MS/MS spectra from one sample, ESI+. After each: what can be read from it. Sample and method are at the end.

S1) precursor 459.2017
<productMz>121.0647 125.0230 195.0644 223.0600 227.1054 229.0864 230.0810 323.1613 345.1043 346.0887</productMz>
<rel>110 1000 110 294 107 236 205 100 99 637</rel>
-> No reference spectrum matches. No formula scored well. Small ions: 121.0647 C8H9O+. Retention 525 s.

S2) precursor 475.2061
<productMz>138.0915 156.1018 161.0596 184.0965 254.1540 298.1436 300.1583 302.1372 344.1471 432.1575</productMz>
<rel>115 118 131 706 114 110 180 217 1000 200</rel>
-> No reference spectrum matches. Ranked ion formulas (unconfirmed): C25H35N2O3S2+ (score 0.16, explains 91%). Small ions: 156.1018 C8H14NO2+, 138.0915 C8H12NO+. Retention 525 s.

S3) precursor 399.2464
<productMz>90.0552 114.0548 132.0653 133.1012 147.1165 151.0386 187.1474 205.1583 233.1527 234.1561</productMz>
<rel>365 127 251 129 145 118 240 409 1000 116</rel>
<assignment>"C3H8NO2+" "C5H8NO2+" "C5H10NO3+" "C10H13+" "C11H15+" "C8H7O3+" "C14H19+" "C14H21O+" "C15H21O2+" ""</assignment>
-> Ion C20H35N2O6+, likely [M+NH4]+ of C20H31NO6; structure open. (p = 0.76). Retention 515 s.

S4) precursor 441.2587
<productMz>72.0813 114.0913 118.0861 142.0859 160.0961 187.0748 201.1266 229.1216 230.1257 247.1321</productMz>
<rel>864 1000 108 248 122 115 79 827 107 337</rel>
<assignment>"C4H10N+" "C6H12NO+" "C5H12NO2+" "C7H12NO2+" "C7H14NO3+" "C12H11O2+" "C14H17O+" "C15H17O2+" "" "C15H19O3+"</assignment>
-> Tentative composition C22H37N2O7+. This ion alone may not settle the call. (p = 0.53). Retention 501 s.

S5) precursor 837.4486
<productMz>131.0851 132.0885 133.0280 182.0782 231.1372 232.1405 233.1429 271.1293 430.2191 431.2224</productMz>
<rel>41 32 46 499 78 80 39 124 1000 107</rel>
<assignment>"C10H11+" "" "C8H5O2+" "C7H13NNaO3+" "C15H19O2+" "" "" "" "C22H33NNaO6+" ""</assignment>
-> Tentatively Berkedrimane B, CC(=O)NC(C(=O)OC1CCC(C)(C)C2CC=C3C(=O)OCC3(O)C12C)C(C)C or a related isomer (C22H33NO6, [2M+Na]+). This ion alone may not settle the call. (p = 0.63). Retention 520 s.

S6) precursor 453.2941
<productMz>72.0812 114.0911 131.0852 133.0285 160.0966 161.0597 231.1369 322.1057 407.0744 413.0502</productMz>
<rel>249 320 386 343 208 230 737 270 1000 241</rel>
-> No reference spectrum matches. No formula scored well. Small ions: 131.0852 C10H11+, 72.0812 C4H10N+. Retention 505 s.

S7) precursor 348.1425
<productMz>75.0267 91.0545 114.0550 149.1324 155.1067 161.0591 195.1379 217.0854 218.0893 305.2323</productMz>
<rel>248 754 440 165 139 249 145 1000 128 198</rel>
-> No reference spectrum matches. Ranked ion formulas (unconfirmed): C18H22NO6+ (score 0.65, explains 77%). Assuming C18H22NO6+: assigned ions: 217.0854 C13H13O3+, 195.1379 C12H19O2+, 161.0591 C10H9O2+, 155.1067 C9H15O2+, 149.1324 C11H17+, 114.0550 C5H8NO2+, 91.0545 C7H7+. Retention 508 s.

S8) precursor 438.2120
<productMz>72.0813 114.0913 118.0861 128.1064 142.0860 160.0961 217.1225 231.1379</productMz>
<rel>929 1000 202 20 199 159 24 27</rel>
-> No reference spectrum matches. Ranked ion formulas (unconfirmed): C22H32NO8+ (score 0.35, explains 88%). Small ions: 118.0861 C5H12NO2+, 114.0913 C6H12NO+, 72.0813 C4H10N+. Retention 517 s.

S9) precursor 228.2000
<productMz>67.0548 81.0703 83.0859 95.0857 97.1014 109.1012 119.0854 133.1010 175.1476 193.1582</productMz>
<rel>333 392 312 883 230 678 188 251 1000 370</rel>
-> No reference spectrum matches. No formula scored well. Retention 523 s.

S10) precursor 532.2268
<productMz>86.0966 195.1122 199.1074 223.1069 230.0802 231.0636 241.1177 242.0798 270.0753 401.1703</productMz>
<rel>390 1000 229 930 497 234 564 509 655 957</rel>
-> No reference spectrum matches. Ranked ion formulas (unconfirmed): C26H34N3O9+ (score 0.10, explains 97%). Small ions: 86.0966 C5H12N+. Retention 504 s.

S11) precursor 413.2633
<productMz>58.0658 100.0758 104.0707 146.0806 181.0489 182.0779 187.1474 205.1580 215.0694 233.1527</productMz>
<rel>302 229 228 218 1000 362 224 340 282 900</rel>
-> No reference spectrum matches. No formula scored well. Small ions: 146.0806 C6H12NO3+, 104.0707 C4H10NO2+, 100.0758 C5H10NO+, 58.0658 C3H8N+. Retention 530 s.

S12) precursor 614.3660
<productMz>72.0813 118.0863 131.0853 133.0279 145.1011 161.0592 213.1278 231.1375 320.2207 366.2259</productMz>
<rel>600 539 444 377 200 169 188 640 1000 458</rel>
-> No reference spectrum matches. Ranked ion formulas (unconfirmed): C35H52NO8+ (score 0.62, explains 93%). Assuming C35H52NO8+: assigned ions: 366.2259 C20H32NO5+, 320.2207 C19H30NO3+, 231.1375 C15H19O2+, 213.1278 C15H17O+, 161.0592 C10H9O2+, 145.1011 C11H13+, 133.0279 C8H5O2+, 131.0853 C10H11+, 118.0863 C5H12NO2+, 72.0813 C4H10N+. Retention 510 s.

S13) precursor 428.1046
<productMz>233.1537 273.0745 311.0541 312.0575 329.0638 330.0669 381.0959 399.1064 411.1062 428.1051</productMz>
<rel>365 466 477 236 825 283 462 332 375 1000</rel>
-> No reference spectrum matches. No formula scored well. Retention 508 s.

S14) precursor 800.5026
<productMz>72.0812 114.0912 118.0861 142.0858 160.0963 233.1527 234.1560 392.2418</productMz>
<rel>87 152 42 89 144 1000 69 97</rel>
<assignment>"C4H10N+" "C6H12NO+" "C5H12NO2+" "C7H12NO2+" "C7H14NO3+" "C15H21O2+" "" "C22H34NO5+"</assignment>
-> Tentatively Purpuride, CC(=O)NC(C(=O)OC1CCC(C)(C)C2CCC3=C(COC3=O)C12C)C(C)C or a related isomer (C22H33NO5, [2M+NH4]+). This ion alone may not settle the call. (p = 0.55). Retention 532 s.

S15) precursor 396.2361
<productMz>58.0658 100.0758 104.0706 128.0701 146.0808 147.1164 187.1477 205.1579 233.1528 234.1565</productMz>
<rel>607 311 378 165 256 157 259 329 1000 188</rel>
<assignment>"" "" "" "" "" "C11H15+" "C14H19+" "C14H21O+" "C15H21O2+" ""</assignment>
-> Tentative composition C21H34NO6+. (p = 0.83). Retention 526 s.

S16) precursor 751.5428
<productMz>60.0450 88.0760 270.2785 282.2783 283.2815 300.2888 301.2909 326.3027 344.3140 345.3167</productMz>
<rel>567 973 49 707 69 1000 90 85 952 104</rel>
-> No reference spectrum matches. No formula scored well. Small ions: 88.0760 C4H10NO+, 60.0450 C2H6NO+. Retention 504 s.

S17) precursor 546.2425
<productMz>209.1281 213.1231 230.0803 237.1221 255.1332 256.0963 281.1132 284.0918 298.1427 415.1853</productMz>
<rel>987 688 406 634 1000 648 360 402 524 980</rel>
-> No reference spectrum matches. Ranked ion formulas (unconfirmed): C27H36N3O9+ (score 0.09, explains 100%). Retention 506 s.

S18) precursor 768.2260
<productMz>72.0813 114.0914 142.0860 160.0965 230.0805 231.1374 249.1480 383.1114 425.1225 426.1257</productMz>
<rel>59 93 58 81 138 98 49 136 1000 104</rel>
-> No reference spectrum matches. No formula scored well. Small ions: 114.0914 C6H12NO+, 72.0813 C4H10N+. Retention 516 s.

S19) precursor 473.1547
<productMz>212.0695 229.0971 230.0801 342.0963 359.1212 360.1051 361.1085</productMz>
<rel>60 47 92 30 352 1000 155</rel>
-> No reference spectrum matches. Ranked ion formulas (unconfirmed): C24H29N2O4S2+ (score 0.31, explains 100%). Retention 501 s.

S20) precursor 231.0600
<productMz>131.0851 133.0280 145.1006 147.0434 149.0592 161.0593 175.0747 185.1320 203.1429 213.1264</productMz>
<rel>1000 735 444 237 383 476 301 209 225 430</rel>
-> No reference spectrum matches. No formula scored well. Small ions: 131.0851 C10H11+. Retention 522 s.

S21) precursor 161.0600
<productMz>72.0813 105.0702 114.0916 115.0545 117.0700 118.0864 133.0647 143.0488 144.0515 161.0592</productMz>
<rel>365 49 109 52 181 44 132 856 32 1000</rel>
<assignment>"" "C8H9+" "" "C9H7+" "C9H9+" "" "C9H9O+" "C10H7O+" "" "C10H9O2+ (precursor)"</assignment>
-> Ion C10H9O2+, likely [M+H]+ of C10H8O2; structure open. (p = 0.83). Retention 522 s.

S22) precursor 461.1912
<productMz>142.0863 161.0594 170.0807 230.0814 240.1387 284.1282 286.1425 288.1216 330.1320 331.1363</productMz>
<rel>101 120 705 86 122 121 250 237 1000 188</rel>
<assignment>"C7H12NO2+" "C10H9O2+" "C8H12NO3+" "C13H12NO3+" "C16H18NO+" "C17H18NO3+" "" "" "C16H18N4O4+•" ""</assignment>
-> Tentative composition C24H25N6O4+. This ion alone may not settle the call. (p = 0.85). Retention 511 s.

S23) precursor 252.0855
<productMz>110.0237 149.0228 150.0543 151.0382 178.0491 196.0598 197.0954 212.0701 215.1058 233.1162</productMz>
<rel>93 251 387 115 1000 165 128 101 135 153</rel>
<assignment>"C5H4NO2+" "C8H5O3+" "C8H8NO2+" "C8H7O3+" "C9H8NO3+" "C9H10NO4+" "" "" "" ""</assignment>
-> Ion C12H14NO5+, likely [M+H]+ of C12H13NO5; structure open. (p = 0.84). Retention 516 s.

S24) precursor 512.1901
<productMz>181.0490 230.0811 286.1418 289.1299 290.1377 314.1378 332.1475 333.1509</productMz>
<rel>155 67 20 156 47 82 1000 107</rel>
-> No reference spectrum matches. Ranked ion formulas (unconfirmed): C27H30NO9+ (score 0.86, explains 94%); C28H34NO4S2+ (score 0.08, explains 94%). Assuming C27H30NO9+: peaks explained: 332.1475 C18H22NO5+, 314.1378 C18H20NO4+, 290.1377 C16H20NO4+, 230.0811 C13H12NO3+, 181.0490 C9H9O4+. Retention 514 s.

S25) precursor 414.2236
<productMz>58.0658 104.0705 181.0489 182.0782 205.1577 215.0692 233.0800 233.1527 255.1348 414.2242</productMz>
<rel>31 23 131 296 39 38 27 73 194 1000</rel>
<assignment>"C3H8N+" "C4H10NO2+" "C9H9O4+" "C7H13NNaO3+" "C14H21O+" "C13H11O3+" "C13H13O4+" "C15H21O2+" "C15H20NaO2+" "C22H33NNaO5+ (precursor)"</assignment>
-> Ion C22H33NNaO5+, likely [M+Na]+ of C22H33NO5; structure open. (p = 0.95). Retention 532 s.
Structure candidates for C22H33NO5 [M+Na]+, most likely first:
- Berkedrimane A, CC(=O)NC(C(=O)OC1CCC(C)(C)C2CC=C3C(=O)OCC3C12C)C(C)C: 0.30
- not listed: 0.70

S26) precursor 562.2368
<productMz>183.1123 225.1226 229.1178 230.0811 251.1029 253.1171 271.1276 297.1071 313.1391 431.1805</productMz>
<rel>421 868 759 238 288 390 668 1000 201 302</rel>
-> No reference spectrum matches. No formula scored well. Retention 505 s.

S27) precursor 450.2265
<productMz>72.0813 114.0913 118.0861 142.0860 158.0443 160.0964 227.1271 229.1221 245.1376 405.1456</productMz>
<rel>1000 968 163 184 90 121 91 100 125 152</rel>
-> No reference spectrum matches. Ranked ion formulas (unconfirmed): C27H32NO5+ (score 0.69, explains 82%). The first would be C27H31NO5 as [M+H]+. Assuming C27H32NO5+: fragments: 245.1376 C12H21O5+, 229.1221 C15H17O2+, 227.1271 C12H19O4+, 160.0964 C7H14NO3+, 158.0443 C6H8NO4+, 142.0860 C7H12NO2+, 118.0861 C5H12NO2+, 114.0913 C6H12NO+, 72.0813 C4H10N+. Retention 509 s.

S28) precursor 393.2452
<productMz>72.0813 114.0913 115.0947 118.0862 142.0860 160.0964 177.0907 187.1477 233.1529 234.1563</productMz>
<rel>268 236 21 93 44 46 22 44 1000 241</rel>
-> Tentatively Berkedrimane A, CC(=O)NC(C(=O)OC1CCC(C)(C)C2CC=C3C(=O)OCC3C12C)C(C)C (C22H33NO5, [M+H]+). Class: Naphthofurans. The selected precursor is its M+1 isotope peak. (p = 0.50). Retention 530 s.

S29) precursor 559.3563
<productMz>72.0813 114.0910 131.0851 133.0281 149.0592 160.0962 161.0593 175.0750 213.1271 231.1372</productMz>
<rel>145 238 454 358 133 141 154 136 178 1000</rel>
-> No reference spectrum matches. No formula scored well. Small ions: 131.0851 C10H11+, 72.0813 C4H10N+. Retention 522 s.

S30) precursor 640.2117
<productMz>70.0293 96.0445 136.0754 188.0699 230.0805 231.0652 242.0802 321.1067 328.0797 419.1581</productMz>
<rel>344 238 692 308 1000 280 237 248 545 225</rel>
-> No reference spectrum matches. No formula scored well. Small ions: 96.0445 C5H6NO+, 70.0293 C3H4NO+. Retention 511 s.

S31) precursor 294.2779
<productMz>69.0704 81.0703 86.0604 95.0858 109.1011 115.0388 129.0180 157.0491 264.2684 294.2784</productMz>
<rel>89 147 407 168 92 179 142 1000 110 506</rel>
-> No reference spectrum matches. No formula scored well. Mass differences fit CH2O to 264.2684. Small ions: 109.1011 C8H13+, 95.0858 C7H11+, 86.0604 C4H8NO+, 81.0703 C6H9+, 69.0704 C5H9+. Retention 502 s.

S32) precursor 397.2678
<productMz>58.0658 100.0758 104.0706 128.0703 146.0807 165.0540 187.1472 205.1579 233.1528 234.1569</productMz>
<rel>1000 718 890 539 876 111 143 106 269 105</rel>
<assignment>"C3H8N+" "C5H10NO+" "C4H10NO2+" "C6H10NO2+" "C6H12NO3+" "C9H9O3+" "C14H19+" "C14H21O+" "C15H21O2+" ""</assignment>
-> Tentative composition C21H37N2O5+. (p = 0.66). Retention 529 s.

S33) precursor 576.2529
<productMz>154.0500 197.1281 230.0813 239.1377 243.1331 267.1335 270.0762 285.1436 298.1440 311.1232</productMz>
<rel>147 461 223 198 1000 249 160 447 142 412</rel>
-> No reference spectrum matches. No formula scored well. Small ions: 154.0500 C7H8NO3+. Retention 504 s.

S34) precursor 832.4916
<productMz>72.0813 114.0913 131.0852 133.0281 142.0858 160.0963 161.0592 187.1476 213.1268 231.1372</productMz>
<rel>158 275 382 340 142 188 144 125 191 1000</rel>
<assignment>"C4H10N+" "C6H12NO+" "C10H11+" "C8H5O2+" "C7H12NO2+" "C7H14NO3+" "C10H9O2+" "C14H19+" "C15H17O+" "C15H19O2+"</assignment>
-> Tentatively Berkedrimane B, CC(=O)NC(C(=O)OC1CCC(C)(C)C2CC=C3C(=O)OCC3(O)C12C)C(C)C or a related isomer (C22H33NO6, [2M+NH4]+). This ion alone may not settle the call. (p = 0.63). Retention 530 s.

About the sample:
Listed for the study as a whole: Bacteria, Fungi
MS platform: Q Exactive Plus
Study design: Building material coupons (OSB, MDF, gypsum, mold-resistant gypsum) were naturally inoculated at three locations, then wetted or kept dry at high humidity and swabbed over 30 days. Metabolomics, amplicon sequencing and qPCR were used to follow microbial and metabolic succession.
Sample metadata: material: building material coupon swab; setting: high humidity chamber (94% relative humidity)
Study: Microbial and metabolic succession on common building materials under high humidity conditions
Tags: metabolomics, built environment
